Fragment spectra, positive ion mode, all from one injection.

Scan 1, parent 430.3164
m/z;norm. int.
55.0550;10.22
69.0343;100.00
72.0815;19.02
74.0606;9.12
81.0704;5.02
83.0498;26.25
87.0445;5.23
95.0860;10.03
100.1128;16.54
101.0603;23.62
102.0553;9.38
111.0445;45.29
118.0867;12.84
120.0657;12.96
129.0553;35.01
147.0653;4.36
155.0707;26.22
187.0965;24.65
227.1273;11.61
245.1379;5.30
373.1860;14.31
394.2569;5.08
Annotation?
Low-mass fragments fit 155.0707 C8H11O3+, 129.0553 C6H9O3+, 120.0657 C4H10NO3+, 118.0867 C5H12NO2+, 111.0445 C6H7O2+, 102.0553 C4H8NO2+, 101.0603 C5H9O2+, 100.1128 C6H14N+, 95.0860 C7H11+, 87.0445 C4H7O2+, 83.0498 C5H7O+, 81.0704 C6H9+, 74.0606 C3H8NO+, 72.0815 C4H10N+. No formula scored well. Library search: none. Elutes at 15.6 min.

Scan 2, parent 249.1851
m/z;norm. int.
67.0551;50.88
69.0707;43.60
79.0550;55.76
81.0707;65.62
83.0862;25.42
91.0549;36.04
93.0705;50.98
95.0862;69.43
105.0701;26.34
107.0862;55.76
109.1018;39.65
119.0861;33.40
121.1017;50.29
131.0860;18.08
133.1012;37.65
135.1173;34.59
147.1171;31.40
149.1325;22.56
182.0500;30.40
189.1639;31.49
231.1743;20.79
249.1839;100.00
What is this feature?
Losses from the precursor: H2O to 231.1743, C2H4O2 to 189.1639. Ranked ion formulas (unconfirmed): C16H25O2+, score 0.92. Under C16H25O2+: assigned ions: 231.1743 C16H23O+, 189.1639 C14H21+, 149.1325 C11H17+, 147.1171 C11H15+, 135.1173 C10H15+, 133.1012 C10H13+, 131.0860 C10H11+, 121.1017 C9H13+, 119.0861 C9H11+, 109.1018 C8H13+, 107.0862 C8H11+, 105.0701 C8H9+, 95.0862 C7H11+, 93.0705 C7H9+, 91.0549 C7H7+, 83.0862 C6H11+, 81.0707 C6H9+, 79.0550 C6H7+, 69.0707 C5H9+, 67.0551 C5H7+. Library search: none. Elutes at 15.6 min.

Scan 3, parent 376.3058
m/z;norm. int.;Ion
60.0452;9.40;
67.0549;18.69;C5H7+
81.0706;32.23;C6H9+
93.0703;27.22;C7H9+
95.0861;25.88;C7H11+
99.0809;22.11;C6H11O+
105.0705;17.91;C8H9+
106.0504;8.87;
107.0859;16.65;C8H11+
109.1013;9.52;C8H13+
113.0965;8.26;C7H13O+
135.1171;8.39;C10H15+
137.0597;7.71;C8H9O2+
147.1168;9.53;C11H15+
277.1825;7.90;
277.2164;70.02;C18H29O2+ loss of C2H13NO3
278.2195;10.98;
295.2270;100.00;
296.2321;31.88;
313.2379;36.62;C18H33O4+ loss of C2H9NO
331.2473;65.67;
332.2513;20.78;
What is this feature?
Tentative composition C20H42NO5+. (p = 0.89). Elutes at 15.6 min.

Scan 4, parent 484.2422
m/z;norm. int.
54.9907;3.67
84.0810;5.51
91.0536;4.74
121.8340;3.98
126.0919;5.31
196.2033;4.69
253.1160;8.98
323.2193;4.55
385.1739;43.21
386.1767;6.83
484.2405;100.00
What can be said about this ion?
Low-mass fragments fit 126.0919 C7H12NO+, 84.0810 C5H10N+. No formula scored well. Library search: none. Elutes at 15.6 min.

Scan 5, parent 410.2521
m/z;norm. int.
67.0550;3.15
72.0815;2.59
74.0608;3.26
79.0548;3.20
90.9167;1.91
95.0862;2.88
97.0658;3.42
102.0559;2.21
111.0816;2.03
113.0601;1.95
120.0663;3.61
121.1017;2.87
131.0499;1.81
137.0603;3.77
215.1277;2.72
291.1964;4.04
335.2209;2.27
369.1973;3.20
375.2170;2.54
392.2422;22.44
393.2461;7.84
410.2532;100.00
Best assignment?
Losses from the precursor: H2O to 392.2422, H2O + NH3 to 375.2170, C2H5NO2 to 335.2209. Low-mass fragments fit 137.0603 C8H9O2+, 121.1017 C9H13+, 120.0663 C4H10NO3+, 113.0601 C6H9O2+, 102.0559 C4H8NO2+, 95.0862 C7H11+, 79.0548 C6H7+, 74.0608 C3H8NO+, 72.0815 C4H10N+, 67.0550 C5H7+. No formula scored well. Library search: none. Elutes at 15.6 min.

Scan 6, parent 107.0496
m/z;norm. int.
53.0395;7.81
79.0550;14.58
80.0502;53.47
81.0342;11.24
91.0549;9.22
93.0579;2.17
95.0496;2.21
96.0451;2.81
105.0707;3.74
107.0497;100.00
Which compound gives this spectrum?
Composition C7H7O+; not identified further. Elutes at 15.6 min.

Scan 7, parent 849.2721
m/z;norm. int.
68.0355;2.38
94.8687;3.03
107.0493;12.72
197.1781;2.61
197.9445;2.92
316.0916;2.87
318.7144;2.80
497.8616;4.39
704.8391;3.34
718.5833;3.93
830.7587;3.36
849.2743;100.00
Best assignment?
Tentative composition C42H50KO16+. Another ion of the same compound would help confirm this. Elutes at 15.6 min.

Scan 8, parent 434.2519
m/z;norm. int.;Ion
81.0706;2.48;C6H9+
105.0701;2.46;C8H9+
107.0495;17.37;C7H7O+
113.0599;2.44;C6H9O2+
121.0653;2.98;C8H9O+
137.0600;4.11;C8H9O2+
149.0603;3.10;C9H9O2+
167.0708;3.69;C9H11O3+
181.0499;8.07;C9H9O4+
209.0814;7.45;C11H13O4+
273.1093;2.52;
333.2035;12.35;
351.2151;4.44;C18H32NaO5+ loss of C4H5NO
416.2400;3.48;
434.2557;100.00;C22H37NNaO6+ (precursor)
Which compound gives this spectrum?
Tentative composition C22H37NNaO6+. (p = 0.51). Elutes at 15.7 min.

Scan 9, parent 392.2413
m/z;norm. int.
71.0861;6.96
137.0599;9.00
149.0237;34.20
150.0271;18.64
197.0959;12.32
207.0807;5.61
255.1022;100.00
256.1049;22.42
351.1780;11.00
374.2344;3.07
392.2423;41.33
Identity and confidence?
Tentative composition C20H35NNaO5+. Another ion of the same compound would help confirm this. Much of the strong signal is not assigned to this ion. Elutes at 15.8 min.

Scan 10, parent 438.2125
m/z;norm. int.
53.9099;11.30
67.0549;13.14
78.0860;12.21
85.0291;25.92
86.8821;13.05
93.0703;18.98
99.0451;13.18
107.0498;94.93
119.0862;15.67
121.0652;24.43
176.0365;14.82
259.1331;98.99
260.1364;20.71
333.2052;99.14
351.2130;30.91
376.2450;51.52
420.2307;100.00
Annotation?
Composition C22H32NO8+; not identified further. This scan alone may not settle the call. Elutes at 15.8 min.

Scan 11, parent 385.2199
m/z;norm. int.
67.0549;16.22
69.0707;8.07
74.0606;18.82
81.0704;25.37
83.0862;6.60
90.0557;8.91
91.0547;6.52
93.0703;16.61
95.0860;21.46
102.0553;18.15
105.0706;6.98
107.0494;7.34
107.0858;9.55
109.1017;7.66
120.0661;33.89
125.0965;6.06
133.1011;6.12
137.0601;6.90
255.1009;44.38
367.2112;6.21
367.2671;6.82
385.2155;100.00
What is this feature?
Losses from the precursor: H2O to 367.2112. Low-mass fragments fit 125.0965 C8H13O+, 120.0661 C4H10NO3+, 109.1017 C8H13+, 107.0858 C8H11+, 107.0494 C7H7O+, 105.0706 C8H9+, 102.0553 C4H8NO2+, 95.0860 C7H11+, 93.0703 C7H9+, 91.0547 C7H7+, 90.0557 C3H8NO2+, 83.0862 C6H11+, 81.0704 C6H9+, 74.0606 C3H8NO+, 67.0549 C5H7+. No formula scored well. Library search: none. Elutes at 15.8 min.

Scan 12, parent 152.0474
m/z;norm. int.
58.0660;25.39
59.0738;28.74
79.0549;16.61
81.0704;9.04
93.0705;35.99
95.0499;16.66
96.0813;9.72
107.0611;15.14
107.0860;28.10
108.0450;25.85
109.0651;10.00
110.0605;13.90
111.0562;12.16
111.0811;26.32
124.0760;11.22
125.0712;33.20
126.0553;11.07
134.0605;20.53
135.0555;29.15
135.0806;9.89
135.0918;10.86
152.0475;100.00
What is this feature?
Low-mass fragments fit 108.0450 C6H6NO+, 95.0499 C6H7O+, 79.0549 C6H7+. No formula scored well. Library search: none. Elutes at 15.9 min.

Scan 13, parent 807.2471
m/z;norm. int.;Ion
69.0341;3.80;
103.0547;10.27;C8H7+
107.0497;30.91;C7H7O+
127.0391;3.16;
131.0496;100.00;C9H7O+
132.0527;7.25;
205.0478;6.38;C9H10NaO4+
247.0586;35.62;C11H12NaO5+
315.0859;13.29;C15H16NaO6+
409.1097;7.93;C26H17O5+
645.1971;15.87;C33H34NaO12+
646.1957;6.32;
807.2507;74.22;C39H44NaO17+ (precursor)
Identity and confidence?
Tentative composition C39H44NaO17+. (p = 0.51). Elutes at 15.9 min.

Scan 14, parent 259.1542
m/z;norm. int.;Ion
67.0551;100.00;C5H7+
69.0706;27.83;C5H9+
79.0549;63.13;C6H7+
81.0340;28.03;C5H5O+
81.0706;77.64;C6H9+
83.0498;31.86;C5H7O+
85.0652;16.89;C5H9O+
91.0547;32.67;C7H7+
93.0705;64.16;C7H9+
95.0862;30.69;C7H11+
97.0653;24.08;C6H9O+
105.0704;33.91;C8H9+
107.0861;54.59;C8H11+
109.1016;48.46;C8H13+
119.0859;36.28;C9H11+
121.1017;92.87;C9H13+
135.1172;98.19;C10H15+
145.1015;46.14;C11H13+
163.1121;53.56;C11H15O+ loss of C2H8O4
181.1226;53.03;C11H17O2+ loss of C2H6O3
199.1334;16.00;C11H19O3+ loss of C2H4O2
241.1969;15.83;
What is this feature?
Tentative composition C13H23O5+. The call may need more than this one scan. (p = 0.80). Elutes at 15.9 min.
Possible structures for C13H22O5 [M+H]+ (probability): 0.12 dibutyl 3-oxopentanedioate, CCCCOC(=O)CC(=O)CC(=O)OCCCC; 0.11 dibutyl 2-acetylpropanedioate, CCCCOC(=O)C(C(C)=O)C(=O)OCCCC; 0.77 something else

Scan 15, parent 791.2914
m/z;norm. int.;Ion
107.0500;9.06;C7H7O+
131.0493;13.07;C9H7O+
137.0600;45.63;C8H9O2+
145.0651;8.15;C10H9O+
147.0441;25.02;C9H7O2+
151.0390;53.66;C8H7O3+
163.0759;11.10;C10H11O2+
167.0706;100.00;C9H11O3+
173.0600;13.84;C11H9O2+
181.0498;90.19;C9H9O4+
182.0530;11.98;
191.0710;76.71;C11H11O3+
207.0646;8.76;
223.1967;7.85;
259.0963;9.15;
293.0811;9.11;C18H13O4+
325.1063;9.39;
417.1547;41.65;
595.2153;26.54;C39H31O6+
611.2103;33.52;C39H31O7+
612.2162;9.27;
707.7199;8.27;
Best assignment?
Tentative composition C42H47O15+. (p = 0.83). Elutes at 16.0 min.

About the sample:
Source: Cyrtopodium glutiniferum
Acquired on: Q Exactive Plus
Preparation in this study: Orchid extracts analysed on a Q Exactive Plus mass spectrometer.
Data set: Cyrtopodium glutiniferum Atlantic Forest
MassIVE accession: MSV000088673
